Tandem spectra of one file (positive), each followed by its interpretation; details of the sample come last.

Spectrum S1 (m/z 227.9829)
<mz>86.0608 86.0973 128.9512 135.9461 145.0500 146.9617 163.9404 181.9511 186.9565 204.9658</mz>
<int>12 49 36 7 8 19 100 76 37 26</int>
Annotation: Likely inorganic or metal-containing ion. Observed at 2.8 min.

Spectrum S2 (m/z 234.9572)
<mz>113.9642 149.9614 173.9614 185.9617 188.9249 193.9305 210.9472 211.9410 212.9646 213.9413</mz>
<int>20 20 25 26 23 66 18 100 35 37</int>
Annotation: Likely inorganic or metal-containing ion. Observed at 1.8 min.

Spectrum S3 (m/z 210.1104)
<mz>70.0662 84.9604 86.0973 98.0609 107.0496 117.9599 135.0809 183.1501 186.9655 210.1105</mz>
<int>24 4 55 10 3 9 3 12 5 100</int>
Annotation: By mass alone: 98.0609 C5H8NO+, 86.0973 C5H12N+, 70.0662 C4H8N+. Observed at 3.3 min.

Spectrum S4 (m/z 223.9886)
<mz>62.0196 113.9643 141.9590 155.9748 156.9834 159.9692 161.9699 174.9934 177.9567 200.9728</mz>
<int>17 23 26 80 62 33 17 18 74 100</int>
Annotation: Likely inorganic or metal-containing ion. Observed at 3.8 min.

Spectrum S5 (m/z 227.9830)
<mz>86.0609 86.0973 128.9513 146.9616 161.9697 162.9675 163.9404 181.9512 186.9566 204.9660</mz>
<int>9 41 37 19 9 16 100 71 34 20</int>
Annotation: Likely inorganic or metal-containing ion. Observed at 3.5 min.

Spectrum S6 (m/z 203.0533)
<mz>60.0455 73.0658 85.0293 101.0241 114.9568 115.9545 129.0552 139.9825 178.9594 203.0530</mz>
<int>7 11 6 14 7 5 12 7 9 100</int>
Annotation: By mass alone: 73.0658 C4H9O+. Observed at 1.8 min.

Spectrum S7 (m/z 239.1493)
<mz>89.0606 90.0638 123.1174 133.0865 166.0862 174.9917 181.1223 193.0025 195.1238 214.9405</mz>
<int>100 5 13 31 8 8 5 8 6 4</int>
<assignment>"C4H9O2+" "" "C9H15+" "C6H13O3+" "" "" "" "" "C8H19O5+ (loss of C2H4O)" ""</assignment>
Annotation: [M+H]+ of C10H22O6; a weak lead is pentaethylene glycol, OCCOCCOCCOCCOCCO or something close to it. Observed at 2.0 min.
Chance of each structure for C10H22O6 [M+H]+: pentaethylene glycol, OCCOCCOCCOCCOCCO, p=43%; other, p=57%

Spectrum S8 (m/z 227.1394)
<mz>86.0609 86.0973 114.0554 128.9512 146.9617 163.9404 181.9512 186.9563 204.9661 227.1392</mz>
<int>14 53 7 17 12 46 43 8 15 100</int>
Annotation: Likely formula C11H18N2O3 ([M+H]+, ion C11H19N2O3+). Observed at 1.9 min.

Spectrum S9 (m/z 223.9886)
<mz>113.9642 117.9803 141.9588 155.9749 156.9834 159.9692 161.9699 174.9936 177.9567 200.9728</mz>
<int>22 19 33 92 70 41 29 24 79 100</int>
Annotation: Likely inorganic or metal-containing ion. Observed at 4.8 min.

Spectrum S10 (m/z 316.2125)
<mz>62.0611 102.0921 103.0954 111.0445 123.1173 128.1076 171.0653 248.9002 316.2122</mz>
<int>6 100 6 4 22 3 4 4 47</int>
<assignment>"C2H8NO+" "C5H12NO+" "" "" "C9H15+" "" "" "" "C16H30NO5+ (precursor)"</assignment>
Annotation: Likely formula C16H29NO5 ([M+H]+, ion C16H30NO5+). Class: Fatty Acyls. Observed at 2.3 min.
Chance of each structure for C16H29NO5 [M+H]+: COC(=O)CCC(=O)OCCN1C(C)(C)CC(O)CC1(C)C, p=11%; CC1(C)CC(OC(=O)CCCC(=O)O)CC(C)(C)N1CCO (in silico), p=3%; COC(=O)CCC(=O)OC1CC(C)(C)N(CCO)C(C)(C)C1 (in silico), p=3%; other, p=83%

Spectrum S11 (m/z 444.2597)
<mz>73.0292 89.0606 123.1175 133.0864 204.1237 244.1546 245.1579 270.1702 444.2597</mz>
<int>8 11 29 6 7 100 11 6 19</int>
<assignment>"C3H5O2+" "C4H9O2+" "C9H15+" "C6H13O3+" "C9H18NO4+" "C12H22NO4+" "" "C14H24NO4+" "C22H38NO8+ (precursor)"</assignment>
Annotation: Likely formula C22H37NO8 ([M+H]+, ion C22H38NO8+). Class: Fatty Acyls. Observed at 4.6 min.

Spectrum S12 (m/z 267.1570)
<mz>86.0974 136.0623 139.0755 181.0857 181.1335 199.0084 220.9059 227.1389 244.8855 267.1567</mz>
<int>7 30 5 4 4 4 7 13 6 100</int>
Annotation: By mass alone: 136.0623 C5H6N5+, 86.0974 C5H12N+. Observed at 4.4 min.

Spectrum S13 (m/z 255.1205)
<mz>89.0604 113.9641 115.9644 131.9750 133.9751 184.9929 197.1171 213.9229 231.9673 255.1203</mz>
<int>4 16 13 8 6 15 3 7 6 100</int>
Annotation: By mass alone: 89.0604 C4H9O2+. Observed at 3.8 min.

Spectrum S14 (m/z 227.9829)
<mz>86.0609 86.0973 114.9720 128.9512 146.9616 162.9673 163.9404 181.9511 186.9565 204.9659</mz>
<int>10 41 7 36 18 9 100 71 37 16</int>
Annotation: Likely inorganic or metal-containing ion. Observed at 3.9 min.

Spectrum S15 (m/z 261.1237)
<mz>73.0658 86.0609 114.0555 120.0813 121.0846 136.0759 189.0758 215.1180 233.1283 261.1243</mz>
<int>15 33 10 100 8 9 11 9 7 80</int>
<assignment>"C4H9O+" "C4H8NO+" "C5H8NO2+" "C8H10N+" "" "C8H10NO+" "" "C13H15N2O+ (loss of CH2O2)" "C13H17N2O2+ (loss of CO)" "C14H17N2O3+ (precursor)"</assignment>
Annotation: Tentative composition C14H17N2O3+. Class: Carboxylic acids and derivatives. Observed at 4.0 min.

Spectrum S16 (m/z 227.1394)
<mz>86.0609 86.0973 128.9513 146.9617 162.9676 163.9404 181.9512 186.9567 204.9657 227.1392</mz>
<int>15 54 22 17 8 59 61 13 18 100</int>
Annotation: Likely formula C11H18N2O3 ([M+H]+, ion C11H19N2O3+). Some main peaks are unassigned, so the spectrum may be mixed. Observed at 2.3 min.

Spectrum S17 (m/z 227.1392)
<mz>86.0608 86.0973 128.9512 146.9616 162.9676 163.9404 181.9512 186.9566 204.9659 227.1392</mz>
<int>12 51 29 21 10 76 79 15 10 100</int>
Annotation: Ion formula C11H19N2O3+; adduct and structure open. This scan alone may not settle the call. Some main peaks are unassigned, so the spectrum may be mixed. Observed at 3.8 min.

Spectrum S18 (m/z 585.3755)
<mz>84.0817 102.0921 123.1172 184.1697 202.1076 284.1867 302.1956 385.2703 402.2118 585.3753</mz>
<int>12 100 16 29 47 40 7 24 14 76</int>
<assignment>"C5H10N+" "C5H12NO+" "C9H15+" "C11H22NO+" "C9H16NO4+" "C15H26NO4+" "" "C20H37N2O5+" "C19H32NO8+" "C30H53N2O9+ (precursor)"</assignment>
Annotation: Tentative composition C30H53N2O9+. Observed at 2.0 min.
Chance of each structure for C30H52N2O9 [M+H]+: CC1(C)CC(OC(=O)CCC(=O)OC2CC(C)(C)N(CCOC(=O)CCC(=O)O)C(C)(C)C2)CC(C)(C)N1CCO (in silico), p=10%; other, p=90%

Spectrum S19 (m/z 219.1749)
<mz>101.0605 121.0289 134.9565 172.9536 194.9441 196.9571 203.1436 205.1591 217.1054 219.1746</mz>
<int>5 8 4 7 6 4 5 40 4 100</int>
<assignment>"" "" "" "" "" "" "C14H19O+ (loss of CH4)" "C14H21O+ (loss of CH2)" "" "C15H23O+ (precursor)"</assignment>
Annotation: Tentative composition C15H23O+. Observed at 2.3 min.

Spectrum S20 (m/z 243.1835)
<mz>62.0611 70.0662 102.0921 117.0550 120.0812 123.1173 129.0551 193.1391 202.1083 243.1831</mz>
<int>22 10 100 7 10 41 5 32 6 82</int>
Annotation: By mass alone: 123.1173 C9H15+, 120.0812 C8H10N+, 102.0921 C5H12NO+, 70.0662 C4H8N+. Observed at 2.0 min.

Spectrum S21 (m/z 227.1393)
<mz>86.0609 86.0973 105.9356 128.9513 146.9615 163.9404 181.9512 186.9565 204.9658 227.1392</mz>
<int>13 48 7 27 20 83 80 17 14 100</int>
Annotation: Ion formula C11H19N2O3+; adduct and structure open. This scan alone may not settle the call. Some main peaks are unassigned, so the spectrum may be mixed. Observed at 3.1 min.

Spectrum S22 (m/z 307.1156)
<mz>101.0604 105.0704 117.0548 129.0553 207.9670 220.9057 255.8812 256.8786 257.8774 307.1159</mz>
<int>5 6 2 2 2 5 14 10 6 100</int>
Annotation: By mass alone: 129.0553 C6H9O3+, 117.0548 C5H9O3+, 105.0704 C8H9+, 101.0604 C5H9O2+. Observed at 3.6 min.

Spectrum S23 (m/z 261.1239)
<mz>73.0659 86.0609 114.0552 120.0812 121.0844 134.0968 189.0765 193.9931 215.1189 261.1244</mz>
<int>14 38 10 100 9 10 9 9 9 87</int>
<assignment>"C4H9O+" "C4H8NO+" "C5H8NO2+" "C8H10N+" "" "C9H12N+" "" "" "C13H15N2O+ (loss of CH2O2)" "C14H17N2O3+ (precursor)"</assignment>
Annotation: [M+H]+ of C14H16N2O3; a weak lead is cyclo(Phe-4-Hyp), O=C1C(Cc2ccccc2)N=C(O)C2CC(O)CN12 or something close to it. Observed at 4.6 min.
Chance of each structure for C14H16N2O3 [M+H]+: cyclo(Phe-4-Hyp), O=C1C(Cc2ccccc2)N=C(O)C2CC(O)CN12, p=17%; cyclo(-L-Phe-D-6-Hyp), O=C1C(Cc2ccccc2)N=C(O)C2(O)CCCN12, p=7%; other, p=76%

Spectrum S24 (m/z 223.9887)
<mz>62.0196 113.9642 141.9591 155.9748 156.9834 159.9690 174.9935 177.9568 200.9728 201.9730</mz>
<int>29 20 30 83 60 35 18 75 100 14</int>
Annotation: Likely inorganic or metal-containing ion. Observed at 3.0 min.

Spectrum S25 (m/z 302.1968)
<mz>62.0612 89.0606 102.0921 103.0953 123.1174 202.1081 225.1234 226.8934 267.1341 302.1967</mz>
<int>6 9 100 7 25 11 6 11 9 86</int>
<assignment>"C2H8NO+" "C4H9O2+" "C5H12NO+" "" "C9H15+" "C9H16NO4+" "" "" "" "C15H28NO5+ (precursor)"</assignment>
Annotation: [M+H]+ of C15H27NO5; best candidate, uncertain: CC1(C)CC(OC(=O)CCC(=O)O)CC(C)(C)N1CCO. Observed at 2.0 min.
Chance of each structure for C15H27NO5 [M+H]+: CC1(C)CC(OC(=O)CCC(=O)O)CC(C)(C)N1CCO, p=61%; CC1(C)CC(O)CC(C)(C)N1CCOC(=O)CCC(=O)O, p=5%; CCON1C(C)(C)CC(OC(=O)CCC(=O)O)CC1(C)C, p=4%; CC(O)N1C(C)(C)CC(OC(=O)CCC(=O)O)CC1(C)C, p=3%; other, p=27%

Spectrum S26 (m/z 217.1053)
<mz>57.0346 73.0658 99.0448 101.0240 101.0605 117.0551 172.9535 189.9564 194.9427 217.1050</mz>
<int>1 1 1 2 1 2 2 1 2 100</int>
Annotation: By mass alone: 73.0658 C4H9O+. Observed at 2.0 min.

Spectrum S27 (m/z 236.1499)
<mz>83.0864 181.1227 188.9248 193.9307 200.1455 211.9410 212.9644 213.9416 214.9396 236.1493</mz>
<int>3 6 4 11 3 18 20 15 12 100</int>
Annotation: By mass alone: 83.0864 C6H11+. Observed at 1.6 min.

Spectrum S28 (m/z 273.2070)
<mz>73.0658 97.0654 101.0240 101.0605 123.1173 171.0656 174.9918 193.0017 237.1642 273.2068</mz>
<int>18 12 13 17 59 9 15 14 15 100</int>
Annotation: By mass alone: 123.1173 C9H15+, 101.0605 C5H9O2+, 101.0240 C4H5O3+, 97.0654 C6H9O+, 73.0658 C4H9O+. Formula candidates: C15H29O4+ 0.26. Observed at 2.8 min.

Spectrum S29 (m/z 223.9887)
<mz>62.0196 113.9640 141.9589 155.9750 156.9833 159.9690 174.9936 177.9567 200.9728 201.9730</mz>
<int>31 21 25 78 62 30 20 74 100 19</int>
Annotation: Likely inorganic or metal-containing ion. Observed at 2.3 min.

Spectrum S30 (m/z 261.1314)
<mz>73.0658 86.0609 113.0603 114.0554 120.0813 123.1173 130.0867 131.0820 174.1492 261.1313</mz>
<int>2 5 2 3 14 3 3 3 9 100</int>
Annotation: By mass alone: 131.0820 C5H11N2O2+, 130.0867 C6H12NO2+, 123.1173 C9H15+, 120.0813 C8H10N+, 114.0554 C5H8NO2+, 86.0609 C4H8NO+, 73.0658 C4H9O+. Observed at 2.0 min.

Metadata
Acquired on: Q Exactive
Run type: blank
Project: Fusarium
Repository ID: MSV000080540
